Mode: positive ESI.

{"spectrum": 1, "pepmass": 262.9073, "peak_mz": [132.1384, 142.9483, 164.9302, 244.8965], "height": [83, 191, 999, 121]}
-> Reads as inorganic or metal-containing ion. Estimated probability 0.80.

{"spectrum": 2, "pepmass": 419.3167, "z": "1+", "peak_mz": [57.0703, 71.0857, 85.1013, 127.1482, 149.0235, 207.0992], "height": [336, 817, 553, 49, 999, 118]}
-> Ranked ion formulas (unconfirmed): C26H43O4+, score 0.83. If C26H43O4+: fragments: 149.0235 C8H5O3+, 127.1482 C9H19+, 85.1013 C6H13+, 71.0857 C5H11+, 57.0703 C4H9+. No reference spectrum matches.

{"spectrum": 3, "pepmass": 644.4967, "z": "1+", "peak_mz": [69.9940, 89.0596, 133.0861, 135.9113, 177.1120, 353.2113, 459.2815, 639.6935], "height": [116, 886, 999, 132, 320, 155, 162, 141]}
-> C32H70NO11+; most likely C32H66O11 as [M+NH4]+. No structure assigned. Likely class: Organooxygen compounds. Estimated probability 0.87.
Peak assignments: m/z 89.0596 C4H9O2+; m/z 133.0861 C6H13O3+; m/z 177.1120 C8H17O4+; m/z 459.2815 C20H43O11+
Candidates for C32H66O11 [M+NH4]+, with the chance of each: 37% CCCCCCCCCCCCOCCOCCOCCOCCOCCOCCOCCOCCOCCOCCO; 6% CC(C)CC(C)CC(CC(C)C)OCCOCCOCCOCCOCCOCCOCCOCCOCCOCCO; 4% CCCCCCCCCCC(C)OCCOCCOCCOCCOCCOCCOCCOCCOCCOCCO (in silico); 53% none of these

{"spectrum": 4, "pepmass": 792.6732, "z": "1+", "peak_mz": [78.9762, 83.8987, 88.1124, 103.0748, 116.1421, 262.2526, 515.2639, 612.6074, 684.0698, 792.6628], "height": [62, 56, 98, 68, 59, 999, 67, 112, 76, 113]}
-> Tentatively the lipid HexCer 42:2;O2 (C48H91NO8, [M+H-H2O]+). Estimated probability 0.69.
Peak assignments: m/z 88.1124 C5H14N+; m/z 103.0748 C5H11O2+; m/z 262.2526 C18H32N+; m/z 612.6074 C42H78NO+; m/z 792.6628 C48H90NO7+ (precursor)

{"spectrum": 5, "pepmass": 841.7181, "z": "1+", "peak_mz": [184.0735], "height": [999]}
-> Tentatively the lipid SM 44:2;O2 (C49H97N2O6P, [M+H]+). Estimated probability 0.58.
Peak assignments: m/z 184.0735 C5H15NO4P+

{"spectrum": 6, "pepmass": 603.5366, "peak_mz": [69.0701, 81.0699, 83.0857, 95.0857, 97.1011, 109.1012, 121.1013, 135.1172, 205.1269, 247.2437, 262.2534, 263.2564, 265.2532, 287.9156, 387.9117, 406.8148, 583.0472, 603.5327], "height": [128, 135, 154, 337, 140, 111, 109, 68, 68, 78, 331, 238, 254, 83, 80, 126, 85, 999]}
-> C39H71O4+; most likely C39H72O5 as [M+H-H2O]+. No structure assigned. Likely class: Glycerolipids. This scan alone may not settle the call. Estimated probability 0.93.
Peak assignments: m/z 69.0701 C5H9+; m/z 81.0699 C6H9+; m/z 83.0857 C6H11+; m/z 95.0857 C7H11+; m/z 97.1011 C7H13+; m/z 109.1012 C8H13+; m/z 121.1013 C9H13+; m/z 135.1172 C10H15+; m/z 265.2532 C18H33O+; m/z 603.5327 C39H71O4+ (precursor)

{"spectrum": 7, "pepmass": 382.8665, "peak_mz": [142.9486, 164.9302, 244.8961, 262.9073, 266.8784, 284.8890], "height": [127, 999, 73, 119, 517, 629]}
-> Reads as inorganic or metal-containing ion. Estimated probability 0.80.

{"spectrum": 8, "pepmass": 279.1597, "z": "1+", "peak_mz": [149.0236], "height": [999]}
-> [M+H]+ of C16H22O4; a weak lead is Dibutyl phthalate, CCCCOC(=O)c1ccccc1C(=O)OCCCC or something close to it. Estimated probability 0.52.
Peak assignments: m/z 149.0236 C8H5O3+
Candidates for C16H22O4 [M+H]+, with the chance of each: 34% Dibutyl phthalate, CCCCOC(=O)c1ccccc1C(=O)OCCCC; 11% Octyl hydrogen phthalate, CCCCCCCCOC(=O)c1ccccc1C(=O)O; 6% Butyl isobutyl phthalate, CCCCOC(=O)c1ccccc1C(=O)OCC(C)C; 5% Diisobutyl phthalate, CC(C)COC(=O)c1ccccc1C(=O)OCC(C)C; 44% none of these

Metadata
Source: Homo sapiens
Instrument: Thermo Q Exactive Orbitrap
Preparation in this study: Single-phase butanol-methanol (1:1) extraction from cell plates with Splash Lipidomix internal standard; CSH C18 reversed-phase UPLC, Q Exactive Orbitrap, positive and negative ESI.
Sample: strain: LNCaP AI; material: LNCaP AI cells; extract: butanol-methanol (1:1); method: positive polarity, reversed-phase C18; chromatography: Reversed phase; Acquity CSH C18 (100 x 2.1mm, 1.7um)
Dataset: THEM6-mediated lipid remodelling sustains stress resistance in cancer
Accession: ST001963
